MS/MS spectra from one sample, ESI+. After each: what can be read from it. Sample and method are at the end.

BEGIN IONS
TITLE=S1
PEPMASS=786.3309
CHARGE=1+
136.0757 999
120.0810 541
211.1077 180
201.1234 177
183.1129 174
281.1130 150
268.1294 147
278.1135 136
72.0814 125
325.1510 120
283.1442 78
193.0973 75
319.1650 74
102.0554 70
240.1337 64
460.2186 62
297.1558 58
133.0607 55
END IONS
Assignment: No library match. No formula scored well. By mass alone: 136.0757 C8H10NO+, 120.0810 C8H10N+, 102.0554 C4H8NO2+, 72.0814 C4H10N+. tR 4.8 min.

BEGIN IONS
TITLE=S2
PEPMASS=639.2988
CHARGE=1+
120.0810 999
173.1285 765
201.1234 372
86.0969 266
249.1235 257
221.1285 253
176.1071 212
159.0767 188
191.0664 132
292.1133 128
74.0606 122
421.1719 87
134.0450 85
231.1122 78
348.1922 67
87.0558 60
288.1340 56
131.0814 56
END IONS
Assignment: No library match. No formula scored well. By mass alone: 173.1285 C8H17N2O2+, 159.0767 C6H11N2O3+, 120.0810 C8H10N+, 87.0558 C3H7N2O+, 86.0969 C5H12N+, 74.0606 C3H8NO+. tR 4.5 min.

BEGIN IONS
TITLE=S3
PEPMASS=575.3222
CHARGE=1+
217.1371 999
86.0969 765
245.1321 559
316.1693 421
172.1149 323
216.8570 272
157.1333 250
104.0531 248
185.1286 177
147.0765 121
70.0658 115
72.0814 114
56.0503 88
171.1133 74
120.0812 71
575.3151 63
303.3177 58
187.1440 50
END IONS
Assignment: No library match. No formula scored well. By mass alone: 171.1133 C8H15N2O2+, 147.0765 C5H11N2O3+, 120.0812 C8H10N+, 86.0969 C5H12N+, 72.0814 C4H10N+. tR 4.8 min.

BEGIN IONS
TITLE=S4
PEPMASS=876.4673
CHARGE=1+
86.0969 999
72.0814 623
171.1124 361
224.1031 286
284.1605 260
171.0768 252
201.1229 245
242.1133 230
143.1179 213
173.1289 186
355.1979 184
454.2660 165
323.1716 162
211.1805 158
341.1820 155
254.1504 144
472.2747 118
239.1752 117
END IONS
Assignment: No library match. No formula scored well. By mass alone: 173.1289 C8H17N2O2+, 171.0768 C7H11N2O3+, 143.1179 C7H15N2O+, 86.0969 C5H12N+, 72.0814 C4H10N+. tR 4.7 min.

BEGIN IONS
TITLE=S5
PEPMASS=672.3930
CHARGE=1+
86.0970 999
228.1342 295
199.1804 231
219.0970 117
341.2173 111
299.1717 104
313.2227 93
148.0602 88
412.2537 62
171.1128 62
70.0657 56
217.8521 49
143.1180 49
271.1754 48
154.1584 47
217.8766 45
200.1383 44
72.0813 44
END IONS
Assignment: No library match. No formula scored well. By mass alone: 171.1128 C8H15N2O2+, 86.0970 C5H12N+, 70.0657 C4H8N+. tR 4.7 min.

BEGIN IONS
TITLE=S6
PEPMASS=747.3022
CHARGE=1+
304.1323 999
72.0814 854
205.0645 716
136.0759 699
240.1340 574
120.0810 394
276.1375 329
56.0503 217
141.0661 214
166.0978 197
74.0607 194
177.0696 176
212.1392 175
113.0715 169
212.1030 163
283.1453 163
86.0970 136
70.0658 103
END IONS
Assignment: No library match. Candidate ion formulas, none certain: C32H41F2N10O9+ (93% of fragment height). The first would be C32H40F2N10O9 as [M+H]+. Under C32H41F2N10O9+: main product ions: 166.0978 C8H12N3O+, 141.0661 C6H9N2O2+, 136.0759 C8H10NO+, 120.0810 C8H10N+, 113.0715 C5H9N2O+, 86.0970 C5H12N+, 74.0607 C3H8NO+, 72.0814 C4H10N+, 70.0658 C4H8N+, 56.0503 C3H6N+. tR 4.7 min.

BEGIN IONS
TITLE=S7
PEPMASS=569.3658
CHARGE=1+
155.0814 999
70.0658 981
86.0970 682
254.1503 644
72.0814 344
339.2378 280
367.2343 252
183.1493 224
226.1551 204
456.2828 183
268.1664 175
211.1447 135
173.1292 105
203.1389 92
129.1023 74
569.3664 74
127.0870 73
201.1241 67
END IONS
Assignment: Tentative composition C27H49N6O7+. Estimated probability 0.74. tR 4.8 min.
Peak formulas, by exact mass: 70.0658 = C4H8N+; 72.0814 = C4H10N+; 86.0970 = C5H12N+; 127.0870 = C6H11N2O+; 129.1023 = C6H13N2O+; 155.0814 = C7H11N2O2+; 173.1292 = C8H17N2O2+; 183.1493 = C10H19N2O+; 201.1241 = C9H17N2O3+; 203.1389 = C9H19N2O3+; 211.1447 = C11H19N2O2+; 226.1551 = C11H20N3O2+; 254.1503 = C12H20N3O3+; 268.1664 = C13H22N3O3+; 339.2378 = C16H35O7+; 367.2343 = C18H31N4O4+; 456.2828 = C21H38N5O6+ (loss of C6H11NO); 569.3664 = C27H49N6O7+ (precursor)

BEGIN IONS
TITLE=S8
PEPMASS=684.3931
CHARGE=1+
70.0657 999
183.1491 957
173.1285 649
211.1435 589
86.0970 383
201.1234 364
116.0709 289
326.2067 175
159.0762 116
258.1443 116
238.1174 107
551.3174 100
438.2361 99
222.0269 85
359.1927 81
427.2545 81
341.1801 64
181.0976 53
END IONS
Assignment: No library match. No formula scored well. By mass alone: 173.1285 C8H17N2O2+, 116.0709 C5H10NO2+, 86.0970 C5H12N+, 70.0657 C4H8N+. tR 4.7 min.

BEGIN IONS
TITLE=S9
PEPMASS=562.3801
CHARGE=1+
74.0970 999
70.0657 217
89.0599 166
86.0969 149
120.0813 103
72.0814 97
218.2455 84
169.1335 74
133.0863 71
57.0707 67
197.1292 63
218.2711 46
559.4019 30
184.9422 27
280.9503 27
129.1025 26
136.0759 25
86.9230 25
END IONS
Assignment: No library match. No formula scored well. By mass alone: 133.0863 C6H13O3+, 120.0813 C8H10N+, 89.0599 C4H9O2+, 86.0969 C5H12N+, 74.0970 C4H12N+, 72.0814 C4H10N+, 70.0657 C4H8N+. tR 4.5 min.

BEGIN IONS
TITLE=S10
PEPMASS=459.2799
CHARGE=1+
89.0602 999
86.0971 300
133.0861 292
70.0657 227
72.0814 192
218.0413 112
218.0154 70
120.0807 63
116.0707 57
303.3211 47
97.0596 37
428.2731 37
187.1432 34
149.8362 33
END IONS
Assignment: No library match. No formula scored well. By mass alone: 133.0861 C6H13O3+, 120.0807 C8H10N+, 116.0707 C5H10NO2+, 89.0602 C4H9O2+, 86.0971 C5H12N+, 72.0814 C4H10N+, 70.0657 C4H8N+. tR 4.6 min.

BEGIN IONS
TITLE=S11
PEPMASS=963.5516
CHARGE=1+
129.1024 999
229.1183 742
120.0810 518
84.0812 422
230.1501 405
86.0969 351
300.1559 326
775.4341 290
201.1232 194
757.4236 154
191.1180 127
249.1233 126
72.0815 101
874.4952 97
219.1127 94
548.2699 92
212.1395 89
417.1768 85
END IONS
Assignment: Likely CCC(C)C(NC(=O)C(N)CO)C(=O)NC(C(=O)NC(CC(N)=O)C(=O)NC(Cc1ccccc1)C(=O)NC(CCC(=O)O)C(=O)NC(CCCCN)C(=O)NC(CC(C)C)C(=O)O)C(C)CC or a close isomer (C45H74N10O13, [M+H]+). Class: Carboxylic acids and derivatives. Estimated probability 0.71. tR 4.7 min.
Peak formulas, by exact mass: 72.0815 = C4H10N+; 84.0812 = C5H10N+; 86.0969 = C5H12N+; 120.0810 = C8H10N+; 129.1024 = C6H13N2O+; 191.1180 = C11H15N2O+; 201.1232 = C9H17N2O3+; 212.1395 = C10H18N3O2+; 219.1127 = C12H15N2O2+; 229.1183 = C10H17N2O4+; 230.1501 = C10H20N3O3+; 249.1233 = C13H17N2O3+; 300.1559 = C13H22N3O5+; 417.1768 = C19H29O10+; 548.2699 = C21H38N7O10+; 775.4341 = C32H59N10O12+ (loss of C13H16O); 874.4952 = C43H68N7O12+ (loss of C2H7N3O)
Chance of each structure for C45H74N10O13 [M+H]+: CCC(C)C(NC(=O)C(N)CO)C(=O)NC(C(=O)NC(CC(N)=O)C(=O)NC(Cc1ccccc1)C(=O)NC(CCC(=O)O)C(=O)NC(CCCCN)C(=O)NC(CC(C)C)C(=O)O)C(C)CC (0.71); other (0.29)

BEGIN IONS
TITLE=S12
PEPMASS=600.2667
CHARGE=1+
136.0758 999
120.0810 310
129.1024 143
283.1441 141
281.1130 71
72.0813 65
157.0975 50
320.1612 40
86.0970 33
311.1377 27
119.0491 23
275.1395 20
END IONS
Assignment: Tentative composition C29H38N5O9+. Estimated probability 0.74. tR 4.6 min.
Peak formulas, by exact mass: 72.0813 = C4H10N+; 120.0810 = C8H10N+; 129.1024 = C6H13N2O+; 136.0758 = C8H10NO+; 157.0975 = C7H13N2O2+; 283.1441 = C17H19N2O2+; 320.1612 = C16H22N3O4+

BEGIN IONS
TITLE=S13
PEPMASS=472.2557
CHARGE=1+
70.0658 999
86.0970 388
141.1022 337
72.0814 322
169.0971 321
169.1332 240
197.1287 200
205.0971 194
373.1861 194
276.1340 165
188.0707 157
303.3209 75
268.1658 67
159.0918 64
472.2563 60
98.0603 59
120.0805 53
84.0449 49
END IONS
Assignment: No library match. No formula scored well. By mass alone: 159.0918 C10H11N2+, 141.1022 C7H13N2O+, 98.0603 C5H8NO+, 86.0970 C5H12N+, 72.0814 C4H10N+, 70.0658 C4H8N+. tR 4.7 min.

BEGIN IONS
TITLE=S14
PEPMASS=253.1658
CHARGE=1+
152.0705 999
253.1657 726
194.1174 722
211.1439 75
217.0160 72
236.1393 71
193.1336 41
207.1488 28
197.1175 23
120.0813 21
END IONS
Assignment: Tentative composition C12H21N4O2+. Estimated probability 0.57. tR 4.6 min.
Peak formulas, by exact mass: 152.0705 = C8H10NO2+ (loss of C4H11N3); 193.1336 = C11H17N2O+ (loss of CH4N2O); 194.1174 = C11H16NO2+ (loss of CH5N3); 211.1439 = C11H19N2O2+ (loss of CH2N2); 236.1393 = C12H18N3O2+ (loss of NH3); 253.1657 = C12H21N4O2+ (precursor)

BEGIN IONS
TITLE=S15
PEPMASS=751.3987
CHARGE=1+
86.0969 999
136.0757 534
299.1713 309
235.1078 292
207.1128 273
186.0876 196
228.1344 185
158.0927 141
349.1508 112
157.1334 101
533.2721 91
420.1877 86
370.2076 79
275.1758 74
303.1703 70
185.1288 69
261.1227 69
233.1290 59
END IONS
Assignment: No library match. No formula scored well. By mass alone: 158.0927 C6H12N3O2+, 136.0757 C8H10NO+, 86.0969 C5H12N+. tR 4.7 min.

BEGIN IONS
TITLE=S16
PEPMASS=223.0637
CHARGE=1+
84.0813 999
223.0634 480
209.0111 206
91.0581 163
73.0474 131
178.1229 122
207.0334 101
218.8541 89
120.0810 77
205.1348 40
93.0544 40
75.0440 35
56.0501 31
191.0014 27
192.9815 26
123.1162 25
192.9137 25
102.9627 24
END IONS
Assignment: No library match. No formula scored well. By mass alone: 120.0810 C8H10N+, 84.0813 C5H10N+. tR 4.5 min.

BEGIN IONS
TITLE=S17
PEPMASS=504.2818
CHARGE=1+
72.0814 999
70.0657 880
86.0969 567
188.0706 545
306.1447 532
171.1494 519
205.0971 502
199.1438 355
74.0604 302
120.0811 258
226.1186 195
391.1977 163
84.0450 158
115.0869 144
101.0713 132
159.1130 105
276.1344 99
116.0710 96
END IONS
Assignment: C25H38N5O6+; most likely C25H37N5O6 as [M+H]+. No structure assigned. Estimated probability 0.79. tR 4.8 min.
Peak formulas, by exact mass: 70.0657 = C4H8N+; 72.0814 = C4H10N+; 74.0604 = C3H8NO+; 84.0450 = C4H6NO+; 86.0969 = C5H12N+; 101.0713 = C4H9N2O+; 115.0869 = C5H11N2O+; 116.0710 = C5H10NO2+; 120.0811 = C8H10N+; 159.1130 = C7H15N2O2+; 171.1494 = C9H19N2O+; 188.0706 = C11H10NO2+; 199.1438 = C10H19N2O2+; 205.0971 = C11H13N2O2+; 226.1186 = C10H16N3O3+; 276.1344 = C14H18N3O3+; 391.1977 = C19H27N4O5+ (loss of C6H11NO)
Chance of each structure for C25H37N5O6 [M+H]+: CC(C)C(N)C(=O)NC(C(=O)NC(C(=O)NC(Cc1c[nH]c2ccccc12)C(=O)O)C(C)O)C(C)C (in silico) (0.10); CCC(C)C(N)C(=O)NC(CO)C(=O)NC(C(=O)NC(Cc1c[nH]c2ccccc12)C(=O)O)C(C)C (in silico) (0.05); other (0.85)

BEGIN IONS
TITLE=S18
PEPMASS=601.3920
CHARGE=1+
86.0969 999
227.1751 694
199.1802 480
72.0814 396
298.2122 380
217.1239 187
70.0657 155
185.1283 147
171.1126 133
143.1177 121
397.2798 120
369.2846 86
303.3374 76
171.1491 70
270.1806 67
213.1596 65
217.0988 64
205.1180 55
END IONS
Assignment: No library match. No formula scored well. By mass alone: 86.0969 C5H12N+, 72.0814 C4H10N+, 70.0657 C4H8N+. tR 4.5 min.

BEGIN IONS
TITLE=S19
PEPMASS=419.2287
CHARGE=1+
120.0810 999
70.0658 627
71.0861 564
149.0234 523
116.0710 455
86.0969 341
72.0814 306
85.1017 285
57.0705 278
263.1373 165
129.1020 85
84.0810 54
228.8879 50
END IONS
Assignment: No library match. Candidate ion formulas, none certain: C21H31N4O5+ (69% of fragment height). By mass alone: 149.0234 C8H5O3+, 120.0810 C8H10N+, 116.0710 C5H10NO2+, 86.0969 C5H12N+, 85.1017 C6H13+, 84.0810 C5H10N+, 72.0814 C4H10N+, 71.0861 C5H11+. tR 4.6 min.

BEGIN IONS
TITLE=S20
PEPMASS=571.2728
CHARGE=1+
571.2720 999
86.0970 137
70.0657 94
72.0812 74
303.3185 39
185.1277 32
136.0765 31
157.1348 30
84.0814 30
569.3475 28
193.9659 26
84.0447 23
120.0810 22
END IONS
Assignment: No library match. No formula scored well. By mass alone: 136.0765 C8H10NO+, 120.0810 C8H10N+, 86.0970 C5H12N+, 84.0814 C5H10N+, 84.0447 C4H6NO+, 72.0812 C4H10N+, 70.0657 C4H8N+. tR 4.6 min.

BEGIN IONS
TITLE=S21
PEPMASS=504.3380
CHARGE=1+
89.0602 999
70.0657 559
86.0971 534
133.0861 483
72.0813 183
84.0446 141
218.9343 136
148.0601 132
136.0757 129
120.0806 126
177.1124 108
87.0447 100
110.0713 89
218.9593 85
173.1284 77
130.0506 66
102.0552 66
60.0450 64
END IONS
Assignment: Tentative composition C22H50NO11+. Estimated probability 0.70. tR 4.6 min.
Peak formulas, by exact mass: 87.0447 = C4H7O2+; 89.0602 = C4H9O2+; 133.0861 = C6H13O3+; 177.1124 = C8H17O4+

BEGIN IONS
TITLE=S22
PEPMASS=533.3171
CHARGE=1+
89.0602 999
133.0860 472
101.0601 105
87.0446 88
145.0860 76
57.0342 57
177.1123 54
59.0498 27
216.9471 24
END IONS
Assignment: [M+H]+ of C23H48O13; a weak lead is OCCOCCOCCOCC(COCCOCCO)(COCCOCCO)COCCOCCO or something close to it. Estimated probability 0.50. tR 4.6 min.
Peak formulas, by exact mass: 57.0342 = C3H5O+; 87.0446 = C4H7O2+; 89.0602 = C4H9O2+; 101.0601 = C5H9O2+; 133.0860 = C6H13O3+; 145.0860 = C7H13O3+; 177.1123 = C8H17O4+

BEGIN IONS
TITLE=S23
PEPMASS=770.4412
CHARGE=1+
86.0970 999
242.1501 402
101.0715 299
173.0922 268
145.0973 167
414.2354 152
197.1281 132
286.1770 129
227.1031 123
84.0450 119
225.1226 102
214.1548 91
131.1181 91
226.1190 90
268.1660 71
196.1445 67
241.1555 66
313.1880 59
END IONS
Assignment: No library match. No formula scored well. By mass alone: 173.0922 C7H13N2O3+, 145.0973 C6H13N2O2+, 131.1181 C6H15N2O+, 101.0715 C4H9N2O+, 86.0970 C5H12N+, 84.0450 C4H6NO+. tR 4.5 min.

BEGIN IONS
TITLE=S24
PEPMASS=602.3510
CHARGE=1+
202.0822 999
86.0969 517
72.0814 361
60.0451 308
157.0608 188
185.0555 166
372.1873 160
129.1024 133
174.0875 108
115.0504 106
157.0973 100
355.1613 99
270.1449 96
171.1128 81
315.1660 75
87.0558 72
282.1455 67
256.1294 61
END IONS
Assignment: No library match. No formula scored well. By mass alone: 174.0875 C6H12N3O3+, 171.1128 C8H15N2O2+, 157.0973 C7H13N2O2+, 157.0608 C6H9N2O3+, 129.1024 C6H13N2O+, 115.0504 C4H7N2O2+, 87.0558 C3H7N2O+, 86.0969 C5H12N+, 72.0814 C4H10N+. tR 4.8 min.

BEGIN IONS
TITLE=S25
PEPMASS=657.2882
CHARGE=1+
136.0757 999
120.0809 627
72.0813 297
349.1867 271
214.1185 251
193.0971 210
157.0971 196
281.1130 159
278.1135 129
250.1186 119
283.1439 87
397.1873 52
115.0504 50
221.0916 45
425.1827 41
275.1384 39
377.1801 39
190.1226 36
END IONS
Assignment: Tentative composition C31H41N6O10+. Estimated probability 0.56. tR 4.5 min.
Peak formulas, by exact mass: 72.0813 = C4H10N+; 115.0504 = C4H7N2O2+; 120.0809 = C8H10N+; 136.0757 = C8H10NO+; 157.0971 = C7H13N2O2+; 193.0971 = C10H13N2O2+; 214.1185 = C9H16N3O3+; 250.1186 = C12H16N3O3+; 278.1135 = C13H16N3O4+; 349.1867 = C16H29O8+

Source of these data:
Organism or sample type: Leptolyngbya boryana PCC 6306
Instrument: Q Exactive HF
This injection: extract: solid phase extraction; material: culture supernatant; setting: shaking flask culture
Dataset: Non-targeted metabolomics with extracts of 20 cyanobacterial strains - contribution to microbeMASST
Keywords: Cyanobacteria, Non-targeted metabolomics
